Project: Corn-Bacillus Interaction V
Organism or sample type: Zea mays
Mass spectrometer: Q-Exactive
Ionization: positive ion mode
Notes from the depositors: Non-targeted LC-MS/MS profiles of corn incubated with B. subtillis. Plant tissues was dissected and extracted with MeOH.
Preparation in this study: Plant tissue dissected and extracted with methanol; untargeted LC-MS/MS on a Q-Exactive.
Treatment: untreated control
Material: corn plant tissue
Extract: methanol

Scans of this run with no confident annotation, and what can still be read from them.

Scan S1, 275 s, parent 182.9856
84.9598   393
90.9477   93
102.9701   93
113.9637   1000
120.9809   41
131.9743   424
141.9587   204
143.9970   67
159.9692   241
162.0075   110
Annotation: Reads as inorganic or metal-containing ion. Confidence 0.80.

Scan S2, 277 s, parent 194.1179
89.0599   11
107.0490   30 [C7H7O+ loss of C4H9NO]
111.9684   10
113.9637   145
131.9743   67
135.0441   494 [C8H7O2+ loss of C3H9N]
136.0475   53
150.0549   22 [C8H8NO2+ loss of C3H8]
178.0496   24
194.1176   1000 [C11H16NO2+ precursor]
Annotation: Best ion formula, uncertain: C11H16NO2+. Confidence 0.79.

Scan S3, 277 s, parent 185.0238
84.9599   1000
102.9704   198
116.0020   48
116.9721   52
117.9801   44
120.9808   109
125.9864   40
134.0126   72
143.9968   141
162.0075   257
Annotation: Likely calcium adduct ion: CaC5H9N2O3+. Confidence 0.93.

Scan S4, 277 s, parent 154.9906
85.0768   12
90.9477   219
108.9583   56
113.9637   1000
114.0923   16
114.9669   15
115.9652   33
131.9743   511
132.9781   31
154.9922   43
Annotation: Reads as inorganic or metal-containing ion. Confidence 0.80.

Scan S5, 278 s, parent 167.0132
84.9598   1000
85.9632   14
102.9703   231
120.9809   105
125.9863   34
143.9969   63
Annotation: Reads as inorganic or metal-containing ion. Confidence 0.80.

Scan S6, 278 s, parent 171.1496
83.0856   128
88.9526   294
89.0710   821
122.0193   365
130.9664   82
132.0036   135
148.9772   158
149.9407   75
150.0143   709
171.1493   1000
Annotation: Best ion formula, uncertain: C9H19N2O+. This spectrum alone may not be enough to confirm it.

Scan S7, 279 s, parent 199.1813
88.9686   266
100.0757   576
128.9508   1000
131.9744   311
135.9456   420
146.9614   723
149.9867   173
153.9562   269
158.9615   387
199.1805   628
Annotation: Best ion formula, uncertain: C11H23N2O+. This spectrum alone may not be enough to confirm it. Much of the strong signal is not assigned to this ion.

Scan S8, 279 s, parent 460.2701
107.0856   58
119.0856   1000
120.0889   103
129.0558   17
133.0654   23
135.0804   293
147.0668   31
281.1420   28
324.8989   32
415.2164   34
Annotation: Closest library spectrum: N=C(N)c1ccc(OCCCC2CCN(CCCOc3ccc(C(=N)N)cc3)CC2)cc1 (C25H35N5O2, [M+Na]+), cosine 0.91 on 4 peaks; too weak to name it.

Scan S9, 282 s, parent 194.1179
107.0491   40 [C7H7O+ loss of C4H9NO]
113.9637   153
131.9743   66
135.0441   544 [C8H7O2+ loss of C3H9N]
136.0475   54
149.9616   13
150.0551   17
154.9902   9
178.0500   25
194.1176   1000 [C11H16NO2+ precursor]
Annotation: Best ion formula, uncertain: C11H16NO2+. Confidence 0.79.

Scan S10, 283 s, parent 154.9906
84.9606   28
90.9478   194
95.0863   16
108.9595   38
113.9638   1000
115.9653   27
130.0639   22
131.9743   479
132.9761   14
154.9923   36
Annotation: Reads as inorganic or metal-containing ion. Confidence 0.80.

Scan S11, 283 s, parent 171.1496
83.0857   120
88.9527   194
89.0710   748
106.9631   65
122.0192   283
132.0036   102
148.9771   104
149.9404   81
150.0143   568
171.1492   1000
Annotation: Best ion formula, uncertain: C9H19N2O+. A better scan would help confirm this.

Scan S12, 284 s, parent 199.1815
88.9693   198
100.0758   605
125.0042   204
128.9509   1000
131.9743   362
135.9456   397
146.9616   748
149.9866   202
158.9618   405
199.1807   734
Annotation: Best ion formula, uncertain: C11H23N2O+. This spectrum alone may not be enough to confirm it. Much of the strong signal is not assigned to this ion.

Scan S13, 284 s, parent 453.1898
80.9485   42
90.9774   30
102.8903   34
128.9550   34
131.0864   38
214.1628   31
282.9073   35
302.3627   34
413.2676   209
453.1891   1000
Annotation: The ion is C24H30NaO7+. Another ion of the same compound would help confirm this.

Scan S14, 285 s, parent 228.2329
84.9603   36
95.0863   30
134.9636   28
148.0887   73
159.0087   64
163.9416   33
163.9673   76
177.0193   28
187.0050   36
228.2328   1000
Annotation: Best ion formula, uncertain: C14H30NO+. A better scan would help confirm this.

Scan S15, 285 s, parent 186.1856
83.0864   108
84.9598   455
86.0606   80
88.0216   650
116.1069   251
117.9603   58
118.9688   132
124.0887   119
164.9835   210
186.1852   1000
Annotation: The ion is C11H24NO+. A better scan would help confirm this. Much of the strong signal is not assigned to this ion.

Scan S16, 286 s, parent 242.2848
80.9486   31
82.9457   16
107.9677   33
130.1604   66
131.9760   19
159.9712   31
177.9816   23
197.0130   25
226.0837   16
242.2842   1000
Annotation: Best ion formula, uncertain: C16H36N+. A better scan would help confirm this.

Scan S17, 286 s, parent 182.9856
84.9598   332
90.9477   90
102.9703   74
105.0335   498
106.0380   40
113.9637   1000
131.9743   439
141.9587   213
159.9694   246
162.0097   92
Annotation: Reads as inorganic or metal-containing ion. Confidence 0.80.

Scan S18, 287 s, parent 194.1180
89.0599   13
107.0491   38 [C7H7O+ loss of C4H9NO]
113.9637   128
131.9742   70
135.0440   532 [C8H7O2+ loss of C3H9N]
136.0474   52
149.0599   9
150.0552   14
178.0499   23
194.1175   1000 [C11H16NO2+ precursor]
Annotation: Best ion formula, uncertain: C11H16NO2+. Confidence 0.79.

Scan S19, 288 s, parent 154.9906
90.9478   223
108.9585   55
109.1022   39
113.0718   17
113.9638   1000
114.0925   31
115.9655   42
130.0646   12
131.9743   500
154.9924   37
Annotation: Reads as inorganic or metal-containing ion. Confidence 0.80.

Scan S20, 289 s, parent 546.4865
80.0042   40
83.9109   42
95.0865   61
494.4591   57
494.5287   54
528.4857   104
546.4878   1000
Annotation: Best ion formula, uncertain: C35H64NO3+. A better scan would help confirm this.

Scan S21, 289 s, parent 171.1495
83.0857   108 [C6H11+ loss of C3H8N2O]
88.9526   162
89.0710   767 [C3H9N2O+ loss of C6H10]
122.0193   203
130.9678   41
132.0053   62
148.9773   85
149.9423   41
150.0143   372
171.1493   1000 [C9H19N2O+ precursor]
Annotation: Likely formula C9H18N2O ([M+H]+, ion C9H19N2O+). A better scan would help confirm this. Confidence 0.78.

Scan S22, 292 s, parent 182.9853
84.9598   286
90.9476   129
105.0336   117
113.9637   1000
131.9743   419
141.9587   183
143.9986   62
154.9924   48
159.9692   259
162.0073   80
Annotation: Reads as inorganic or metal-containing ion. Confidence 0.80.

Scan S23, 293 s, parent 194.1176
95.0492   647 [C6H7O+ loss of C5H9NO]
113.9638   127
121.0286   58 [C7H5O2+ loss of C4H11N]
123.0805   97 [C8H11O+ loss of C3H5NO]
131.9742   68
135.0441   549 [C8H7O2+ loss of C3H9N]
136.0475   57
149.0598   217 [C9H9O2+ loss of C2H7N]
167.0704   910
194.1176   1000 [C11H16NO2+ precursor]
Annotation: The ion is C11H16NO2+. Confidence 0.92.

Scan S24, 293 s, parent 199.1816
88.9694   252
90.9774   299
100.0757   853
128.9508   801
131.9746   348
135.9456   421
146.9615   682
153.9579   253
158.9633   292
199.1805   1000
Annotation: Best ion formula, uncertain: C11H23N2O+. This spectrum alone may not be enough to confirm it. Much of the strong signal is not assigned to this ion.

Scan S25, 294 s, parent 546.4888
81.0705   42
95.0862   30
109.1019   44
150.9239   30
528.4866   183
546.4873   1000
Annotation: Best ion formula, uncertain: C35H64NO3+. A better scan would help confirm this.

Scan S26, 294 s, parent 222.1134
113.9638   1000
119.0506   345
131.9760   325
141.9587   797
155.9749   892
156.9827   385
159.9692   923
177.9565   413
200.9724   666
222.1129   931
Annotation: Best ion formula, uncertain: C12H16NO3+. This spectrum alone may not be enough to confirm it. Much of the strong signal is not assigned to this ion.

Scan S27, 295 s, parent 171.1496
83.0857   131 [C6H11+ loss of C3H8N2O]
88.9527   109
89.0710   708 [C3H9N2O+ loss of C6H10]
106.9646   32
122.0193   141
132.0037   62
148.9773   69
149.9424   39
150.0144   210
171.1493   1000 [C9H19N2O+ precursor]
Annotation: Likely formula C9H18N2O ([M+H]+, ion C9H19N2O+). A better scan would help confirm this. Confidence 0.78.

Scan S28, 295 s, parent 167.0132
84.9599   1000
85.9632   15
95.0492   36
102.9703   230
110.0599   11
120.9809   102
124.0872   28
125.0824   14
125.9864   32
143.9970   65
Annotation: Reads as inorganic or metal-containing ion. Confidence 0.80.

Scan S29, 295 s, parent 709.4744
81.0705   89 [C6H9+]
95.0860   128 [C7H11+]
109.1026   78
124.0815   66
134.9818   1000 [CH5NaO4P+]
146.0951   87
162.0770   159
597.4862   505
598.4987   284
599.5112   102
Annotation: Likely formula C38H71O8P ([M+Na]+, ion C38H71NaO8P+). Confidence 0.92.
Ranked candidates for C38H71O8P [M+Na]+: CCCCCC=CCC=CCCCCCCCC(=O)OC(COC(=O)CCCCCCCCCCCCCCC)COP(=O)(O)OC: 0.18 | CCCCCCC=CCC=CCCCCCCCC(=O)OC(COC(=O)CCCCCCCCCCCCCC)COP(=O)(O)OC: 0.04 | CCCCC=CCC=CCCCCCCCC(=O)OC(COC(=O)CCCCCCCCCCCCCCCC)COP(=O)(O)OC: 0.03 | CCCCCC=CCC=CCCCCCCCCCC(=O)OC(COC(=O)CCCCCCCCCCCCC)COP(=O)(O)OC: 0.03 | CCCCCC=CCC=CCCCCCCCC(=O)OCC(COP(=O)(O)OC)OC(=O)CCCCCCCCCCCCCCC (in silico): 0.03 | other: 0.69

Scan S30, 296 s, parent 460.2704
91.0551   23
107.0856   61 [C8H11+]
119.0856   1000 [C9H11+]
120.0889   102
129.0564   24
135.0805   216 [C9H11O+]
136.0855   21
147.0668   22
281.1425   23
415.2109   46 [C24H31O6+ loss of C2H7N]
Annotation: Likely formula C26H34O6 ([M+NH4]+, ion C26H38NO6+). A better scan would help confirm this. Confidence 0.72.
